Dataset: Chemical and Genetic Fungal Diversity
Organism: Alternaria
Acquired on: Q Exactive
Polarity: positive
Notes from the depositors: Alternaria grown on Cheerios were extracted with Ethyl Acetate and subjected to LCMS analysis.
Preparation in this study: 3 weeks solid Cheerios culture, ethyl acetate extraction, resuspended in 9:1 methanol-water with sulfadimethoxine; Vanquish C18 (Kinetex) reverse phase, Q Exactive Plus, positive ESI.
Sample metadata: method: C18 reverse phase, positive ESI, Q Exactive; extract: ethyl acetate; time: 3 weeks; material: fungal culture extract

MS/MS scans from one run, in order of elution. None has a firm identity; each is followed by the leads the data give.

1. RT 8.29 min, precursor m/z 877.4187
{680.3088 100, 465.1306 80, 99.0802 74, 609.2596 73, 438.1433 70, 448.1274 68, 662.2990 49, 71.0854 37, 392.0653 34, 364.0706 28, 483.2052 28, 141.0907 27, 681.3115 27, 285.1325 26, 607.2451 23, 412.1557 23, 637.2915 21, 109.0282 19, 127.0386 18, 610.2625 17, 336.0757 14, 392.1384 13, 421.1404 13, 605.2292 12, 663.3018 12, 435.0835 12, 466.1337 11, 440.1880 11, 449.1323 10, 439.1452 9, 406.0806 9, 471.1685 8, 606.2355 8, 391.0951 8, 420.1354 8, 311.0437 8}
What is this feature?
Low-mass fragments fit 141.0907 C8H13O2+, 127.0386 C6H7O3+, 109.0282 C6H5O2+, 99.0802 C6H11O+, 71.0854 C5H11+.

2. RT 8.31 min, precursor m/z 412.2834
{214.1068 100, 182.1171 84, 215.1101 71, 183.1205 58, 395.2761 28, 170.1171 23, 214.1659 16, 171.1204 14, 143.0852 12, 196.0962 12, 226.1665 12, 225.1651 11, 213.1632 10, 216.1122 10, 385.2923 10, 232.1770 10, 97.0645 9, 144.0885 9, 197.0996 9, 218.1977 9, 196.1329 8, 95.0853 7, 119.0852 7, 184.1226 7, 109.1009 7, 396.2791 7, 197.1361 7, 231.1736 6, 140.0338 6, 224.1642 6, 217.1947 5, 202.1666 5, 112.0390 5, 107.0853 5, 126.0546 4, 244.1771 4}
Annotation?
Composition C26H38NO3+; not identified further. This scan alone may not settle the call. Some main peaks are unassigned, so the spectrum may be mixed.

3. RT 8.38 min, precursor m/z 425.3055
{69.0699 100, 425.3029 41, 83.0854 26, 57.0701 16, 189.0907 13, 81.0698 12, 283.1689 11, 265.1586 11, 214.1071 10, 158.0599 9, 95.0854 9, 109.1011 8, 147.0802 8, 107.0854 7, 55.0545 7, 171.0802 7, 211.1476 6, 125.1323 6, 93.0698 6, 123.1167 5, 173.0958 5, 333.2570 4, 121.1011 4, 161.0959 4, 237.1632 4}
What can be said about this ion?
Composition C28H41O3+; not identified further. This scan alone may not settle the call. Estimated probability 0.94.
Peaks:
- 425.3029 C28H41O3+ (precursor)
- 333.2570 C25H33+
- 283.1689 C19H23O2+
- 265.1586 C19H21O+
- 237.1632 C18H21+
- 211.1476 C16H19+
- 189.0907 C12H13O2+
- 173.0958 C12H13O+
- 171.0802 C12H11O+
- 161.0959 C11H13O+
- 147.0802 C10H11O+
- 125.1323 C9H17+
- 123.1167 C9H15+
- 121.1011 C9H13+
- 109.1011 C8H13+
- 107.0854 C8H11+
- 95.0854 C7H11+
- 93.0698 C7H9+
- 83.0854 C6H11+
- 81.0698 C6H9+
- 69.0699 C5H9+
- 57.0701 C4H9+
- 55.0545 C4H7+

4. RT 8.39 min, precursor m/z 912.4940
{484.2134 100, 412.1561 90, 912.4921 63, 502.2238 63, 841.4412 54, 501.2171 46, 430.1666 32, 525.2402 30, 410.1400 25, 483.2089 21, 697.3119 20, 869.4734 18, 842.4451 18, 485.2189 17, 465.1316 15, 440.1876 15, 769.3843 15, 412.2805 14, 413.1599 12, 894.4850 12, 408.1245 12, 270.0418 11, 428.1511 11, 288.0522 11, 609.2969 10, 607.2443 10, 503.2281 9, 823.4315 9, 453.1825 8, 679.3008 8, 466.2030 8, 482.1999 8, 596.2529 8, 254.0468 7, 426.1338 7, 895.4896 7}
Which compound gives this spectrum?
Neutral losses: H2O to 894.4850.

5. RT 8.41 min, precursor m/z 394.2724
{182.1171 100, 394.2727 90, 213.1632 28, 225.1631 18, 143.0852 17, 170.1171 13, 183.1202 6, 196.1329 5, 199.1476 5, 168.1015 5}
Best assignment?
Ion formula probably C26H36NO2+. Estimated probability 0.64.
Peaks:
- 394.2727 C26H36NO2+ (precursor)
- 225.1631 C17H21+
- 213.1632 C16H21+
- 199.1476 C15H19+
- 196.1329 C11H18NO2+
- 182.1171 C10H16NO2+
- 170.1171 C9H16NO2+
- 168.1015 C9H14NO2+
- 143.0852 C11H11+

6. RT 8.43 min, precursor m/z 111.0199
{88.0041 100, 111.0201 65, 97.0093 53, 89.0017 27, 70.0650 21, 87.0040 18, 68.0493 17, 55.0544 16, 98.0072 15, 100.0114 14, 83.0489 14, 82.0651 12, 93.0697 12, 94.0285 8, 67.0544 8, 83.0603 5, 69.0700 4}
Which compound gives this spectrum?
Not annotated.

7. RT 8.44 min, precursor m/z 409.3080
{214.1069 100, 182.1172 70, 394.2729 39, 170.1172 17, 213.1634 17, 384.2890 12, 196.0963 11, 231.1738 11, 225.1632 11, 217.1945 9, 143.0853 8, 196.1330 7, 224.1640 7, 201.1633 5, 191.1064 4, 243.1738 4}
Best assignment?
Ion formula probably C28H41O2+. This scan alone may not settle the call. Some main peaks are unassigned, so the spectrum may be mixed.

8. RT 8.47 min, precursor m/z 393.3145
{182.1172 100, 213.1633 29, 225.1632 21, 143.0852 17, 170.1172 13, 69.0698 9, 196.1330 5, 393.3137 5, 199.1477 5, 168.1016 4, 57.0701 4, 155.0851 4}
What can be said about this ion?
Composition C28H41O+; not identified further. This scan alone may not settle the call. Some main peaks are unassigned, so the spectrum may be mixed.
